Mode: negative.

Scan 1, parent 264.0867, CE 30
[51.938|7.0, 74.888|7.3, 162.068|10.1, 176.070|13.0 "C10H10NO2-", 177.079|8.8, 189.090|6.4 "C12H13O2-", 190.051|7.0, 200.126|16.8, 204.065|9.1 "C11H10NO3-", 220.096|100.0 "C12H14NO3-", 249.101|57.8, 264.088|49.4 "C13H14NO5- precursor"]
ID: Ion formula probably C13H14NO5-. This scan alone may not settle the call. Eluted at 3.1 min.

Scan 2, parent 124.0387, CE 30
[60.925|2.2, 90.088|2.4, 96.044|4.6 "C5H6NO-", 109.015|30.2, 124.039|100.0 "C6H6NO2- precursor"]
ID: Likely formula C6H7NO2 ([M-H]-, ion C6H6NO2-). This scan alone may not settle the call. Eluted at 3.1 min.

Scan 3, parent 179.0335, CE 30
[135.043|100.0 "C8H7O2-", 179.033|31.7 "C9H7O4- precursor"]
ID: Likely formula C9H8O4 ([M-H]-, ion C9H7O4-). This scan alone may not settle the call. Eluted at 3.2 min.
Ranked candidates for C9H8O4 [M-H]-: 0.31 Caffeic acid, O=C(O)C=Cc1ccc(O)c(O)c1; 0.04 COC(=O)c1ccc(C(=O)O)cc1; 0.65 something else

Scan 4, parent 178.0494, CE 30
[134.059|100.0 "C8H8NO-", 178.049|68.1 "C9H8NO3- precursor"]
ID: [M-H]- of C9H9NO3; best candidate, uncertain: Hippuric acid, O=C(O)CNC(=O)c1ccccc1. Eluted at 3.2 min.
Ranked candidates for C9H9NO3 [M-H]-: 0.69 Hippuric acid, O=C(O)CNC(=O)c1ccccc1; 0.31 something else

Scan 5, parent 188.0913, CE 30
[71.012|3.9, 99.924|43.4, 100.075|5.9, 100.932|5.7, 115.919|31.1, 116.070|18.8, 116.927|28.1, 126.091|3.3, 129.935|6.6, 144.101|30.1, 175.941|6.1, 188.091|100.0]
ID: Likely formula C8H15NO4 ([M-H]-, ion C8H14NO4-). The spectrum may be mixed. Eluted at 3.2 min.

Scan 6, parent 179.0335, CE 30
[135.043|100.0 "C8H7O2-", 179.034|34.2 "C9H7O4- precursor"]
ID: Likely formula C9H8O4 ([M-H]-, ion C9H7O4-). This scan alone may not settle the call. Eluted at 3.2 min.
Ranked candidates for C9H8O4 [M-H]-: 0.31 Caffeic acid, O=C(O)C=Cc1ccc(O)c(O)c1; 0.04 COC(=O)c1ccc(C(=O)O)cc1; 0.65 something else

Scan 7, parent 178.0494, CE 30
[134.059|100.0 "C8H8NO-", 178.049|64.4 "C9H8NO3- precursor"]
ID: Likely formula C9H9NO3 ([M-H]-, ion C9H8NO3-). Eluted at 3.2 min.
Ranked candidates for C9H9NO3 [M-H]-: 0.34 4-Acetamidobenzoic acid, CC(=O)Nc1ccc(C(=O)O)cc1; 0.66 something else

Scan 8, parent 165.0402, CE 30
[80.964|2.6, 121.028|16.7, 122.035|7.8 "C5H4N3O-", 140.045|1.4, 142.056|1.5, 150.017|1.8, 165.040|100.0 "C6H5N4O2- precursor"]
ID: Likely formula C6H6N4O2 ([M-H]-, ion C6H5N4O2-). Eluted at 3.2 min.
Ranked candidates for C6H6N4O2 [M-H]-: 0.27 7-methylxanthine, Cn1cnc2nc(O)nc(O)c21; 0.04 3-Methylxanthine, Cn1c(=O)[nH]c(=O)c2[nH]cnc21; 0.69 something else

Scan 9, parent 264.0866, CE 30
[50.933|7.7, 162.068|11.8, 176.072|9.6, 200.133|19.6, 220.096|100.0 "C12H14NO3-", 264.087|58.8 "C13H14NO5- precursor"]
ID: Likely formula C13H15NO5 ([M-H]-, ion C13H14NO5-). This scan alone may not settle the call. Eluted at 3.2 min.

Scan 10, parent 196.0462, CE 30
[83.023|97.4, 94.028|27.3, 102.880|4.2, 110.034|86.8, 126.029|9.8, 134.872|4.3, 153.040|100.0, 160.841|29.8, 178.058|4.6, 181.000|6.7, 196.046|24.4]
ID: Neutral losses: HNCO to 153.040. Tentative formulas, best first: C6H6N5O3-, score 0.87. The first would be C6H7N5O3 as [M-H]-. If C6H6N5O3-: main product ions: 153.040 C5H5N4O2-, 126.029 C4H4N3O2-, 110.034 C4H4N3O-, 83.023 C3H3N2O-. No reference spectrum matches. Eluted at 3.3 min.

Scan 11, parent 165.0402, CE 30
[86.867|0.8, 121.028|8.8, 122.034|7.8 "C5H4N3O-", 123.042|1.1, 127.062|1.0, 140.045|1.7, 150.016|4.0, 165.040|100.0 "C6H5N4O2- precursor"]
ID: Likely formula C6H6N4O2 ([M-H]-, ion C6H5N4O2-). Eluted at 3.3 min.
Ranked candidates for C6H6N4O2 [M-H]-: 0.27 7-methylxanthine, Cn1cnc2nc(O)nc(O)c21; 0.04 3-Methylxanthine, Cn1c(=O)[nH]c(=O)c2[nH]cnc21; 0.69 something else

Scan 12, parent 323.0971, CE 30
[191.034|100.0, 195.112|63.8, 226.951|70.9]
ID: Ion formula probably C12H19O10-. This scan alone may not settle the call. Eluted at 3.3 min.

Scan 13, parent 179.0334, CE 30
[135.043|100.0 "C8H7O2-", 179.034|32.3 "C9H7O4- precursor"]
ID: Likely formula C9H8O4 ([M-H]-, ion C9H7O4-). This scan alone may not settle the call. Eluted at 3.3 min.
Ranked candidates for C9H8O4 [M-H]-: 0.13 Caffeic acid, O=C(O)C=Cc1ccc(O)c(O)c1; 0.87 something else

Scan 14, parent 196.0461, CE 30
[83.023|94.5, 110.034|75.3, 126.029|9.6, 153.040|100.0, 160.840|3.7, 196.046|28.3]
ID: Neutral losses: HNCO to 153.040. Tentative formulas, best first: C6H6N5O3-, score 0.89. The first would be C6H7N5O3 as [M-H]-. If C6H6N5O3-: assigned ions: 153.040 C5H5N4O2-, 126.029 C4H4N3O2-, 110.034 C4H4N3O-, 83.023 C3H3N2O-. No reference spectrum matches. Eluted at 3.3 min.

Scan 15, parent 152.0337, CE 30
[66.033|40.3 "C4H4N-", 108.044|100.0 "C6H6NO-", 152.033|14.5 "C7H6NO3- precursor"]
ID: Likely formula C7H7NO3 ([M-H]-, ion C7H6NO3-). Eluted at 3.3 min.
Ranked candidates for C7H7NO3 [M-H]-: 0.14 4-aminosalicylic acid, Nc1ccc(C(=O)O)c(O)c1; 0.09 3-amino-5-hydroxybenzoic acid, Nc1cc(O)cc(C(=O)O)c1; 0.07 5-acetyl-1H-pyrrole-3-carboxylic acid, CC(=O)c1cc(C(=O)O)c[nH]1; 0.04 7-oxo-1-azabicyclo[3.2.0]hept-2-ene-2-carboxylic acid, O=C(O)C1=CCC2CC(=O)N12; 0.03 CC(=O)c1c[nH]cc1C(=O)O (in silico); 0.63 something else

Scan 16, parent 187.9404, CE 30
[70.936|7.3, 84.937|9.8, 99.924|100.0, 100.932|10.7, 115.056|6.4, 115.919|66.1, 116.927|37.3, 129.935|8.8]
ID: Likely inorganic or metal-containing ion. Eluted at 3.3 min.

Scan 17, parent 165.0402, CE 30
[70.935|1.0, 121.028|9.0, 122.034|6.3 "C5H4N3O-", 150.017|5.6, 165.040|100.0 "C6H5N4O2- precursor"]
ID: Likely formula C6H6N4O2 ([M-H]-, ion C6H5N4O2-). Eluted at 3.3 min.
Ranked candidates for C6H6N4O2 [M-H]-: 0.27 7-methylxanthine, Cn1cnc2nc(O)nc(O)c21; 0.04 3-Methylxanthine, Cn1c(=O)[nH]c(=O)c2[nH]cnc21; 0.69 something else

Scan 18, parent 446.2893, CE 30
[74.023|46.1 "C2H4NO2-", 402.299|2.7 "C25H40NO3-", 446.289|100.0 "C26H40NO5- precursor"]
ID: Ion formula probably C26H40NO5-. Eluted at 3.3 min.
Ranked candidates for C26H41NO5 [M-H]-: 0.21 7-oxo-glycolithocholate, CC(CCC(=O)NCC(=O)O)C1CCC2C3C(=O)CC4CC(O)CCC4(C)C3CCC12C; 0.04 CC(CCC(=O)NCC(=O)O)C1CCC2C3CCC4CC(=O)CCC4(C)C3CC(O)C12C (in silico); 0.75 something else

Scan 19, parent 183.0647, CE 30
[68.994|3.6, 86.023|5.3, 96.008|12.5, 96.959|3.4, 112.984|11.1, 121.064|3.0 "C8H9O-", 139.075|51.4 "C8H11O2-", 156.891|2.3, 165.054|17.7 "C9H9O3-", 183.064|100.0 "C9H11O4- precursor"]
ID: Ion formula C9H11O4-; adduct and structure open. This scan alone may not settle the call. Eluted at 3.3 min.

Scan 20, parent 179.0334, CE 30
[135.043|100.0 "C8H7O2-", 179.034|33.3 "C9H7O4- precursor"]
ID: Likely formula C9H8O4 ([M-H]-, ion C9H7O4-). Eluted at 3.4 min.

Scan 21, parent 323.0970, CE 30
[128.962|14.6, 135.169|14.1, 252.232|17.5, 277.091|100.0 "C11H17O8-"]
ID: Ion formula probably C12H19O10-. Eluted at 3.4 min.

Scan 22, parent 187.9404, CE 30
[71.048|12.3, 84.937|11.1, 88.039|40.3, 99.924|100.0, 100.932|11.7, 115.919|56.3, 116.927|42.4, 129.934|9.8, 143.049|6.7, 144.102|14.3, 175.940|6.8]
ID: Likely inorganic or metal-containing ion. Eluted at 3.4 min.

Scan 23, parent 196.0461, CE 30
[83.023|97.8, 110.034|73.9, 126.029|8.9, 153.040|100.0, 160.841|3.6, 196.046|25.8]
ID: Neutral losses: HNCO to 153.040. Tentative formulas, best first: C6H6N5O3-, score 0.87. The first would be C6H7N5O3 as [M-H]-. If C6H6N5O3-: fragments: 153.040 C5H5N4O2-, 126.029 C4H4N3O2-, 110.034 C4H4N3O-, 83.023 C3H3N2O-. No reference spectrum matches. Eluted at 3.4 min.

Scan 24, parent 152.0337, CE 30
[66.033|25.4 "C4H4N-", 108.044|100.0 "C6H6NO-", 152.034|18.7 "C7H6NO3- precursor"]
ID: Likely formula C7H7NO3 ([M-H]-, ion C7H6NO3-). Eluted at 3.4 min.
Ranked candidates for C7H7NO3 [M-H]-: 0.14 4-aminosalicylic acid, Nc1ccc(C(=O)O)c(O)c1; 0.09 3-amino-5-hydroxybenzoic acid, Nc1cc(O)cc(C(=O)O)c1; 0.07 5-acetyl-1H-pyrrole-3-carboxylic acid, CC(=O)c1cc(C(=O)O)c[nH]1; 0.04 7-oxo-1-azabicyclo[3.2.0]hept-2-ene-2-carboxylic acid, O=C(O)C1=CCC2CC(=O)N12; 0.03 CC(=O)c1c[nH]cc1C(=O)O (in silico); 0.63 something else

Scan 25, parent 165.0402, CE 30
[121.028|9.5, 122.034|5.7 "C5H4N3O-", 140.044|1.7, 149.008|1.7, 150.017|2.9, 150.031|1.4, 165.040|100.0 "C6H5N4O2- precursor"]
ID: Likely formula C6H6N4O2 ([M-H]-, ion C6H5N4O2-). Eluted at 3.4 min.
Ranked candidates for C6H6N4O2 [M-H]-: 0.27 7-methylxanthine, Cn1cnc2nc(O)nc(O)c21; 0.04 3-Methylxanthine, Cn1c(=O)[nH]c(=O)c2[nH]cnc21; 0.69 something else

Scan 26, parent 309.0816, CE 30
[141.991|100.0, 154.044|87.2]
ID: Ion formula C11H17O10-; adduct and structure open. This scan alone may not settle the call. Eluted at 3.4 min.

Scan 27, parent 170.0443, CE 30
[84.007|64.2 "C3H2NO2-", 108.044|5.1 "C6H6NO-", 112.039|23.5 "C5H6NO2-", 126.055|85.1 "C6H8NO2-", 132.866|35.3, 134.864|100.0, 138.085|4.4, 147.995|5.0, 170.045|21.7 "C7H8NO4- precursor"]
ID: Ion formula probably C7H8NO4-. This ion alone may not settle the call. Eluted at 3.4 min.

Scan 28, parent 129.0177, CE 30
[51.908|4.7, 58.049|4.6, 85.028|100.0 "C4H5O2-", 113.088|4.6]
ID: Ion formula probably C5H5O4-. Eluted at 3.4 min.
Ranked candidates for C5H6O4 [M-H]-: 0.27 Itaconic acid, C=C(CC(=O)O)C(=O)O; 0.73 something else

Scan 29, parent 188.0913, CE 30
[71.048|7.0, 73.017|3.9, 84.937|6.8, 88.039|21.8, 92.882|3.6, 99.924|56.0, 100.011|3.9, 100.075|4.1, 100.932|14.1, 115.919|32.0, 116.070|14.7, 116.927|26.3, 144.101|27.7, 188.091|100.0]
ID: Likely formula C8H15NO4 ([M-H]-, ion C8H14NO4-). Eluted at 3.4 min.

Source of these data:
Species: Homo sapiens
Mass spectrometer: Thermo Q Exactive Plus Orbitrap
Preparation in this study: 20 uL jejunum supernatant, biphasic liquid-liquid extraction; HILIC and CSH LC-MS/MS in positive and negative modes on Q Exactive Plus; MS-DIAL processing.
Method: HILIC, negative mode
Time: time point 13
Material: jejunum lumen supernatant
Sample: factor: Time point 13
Study: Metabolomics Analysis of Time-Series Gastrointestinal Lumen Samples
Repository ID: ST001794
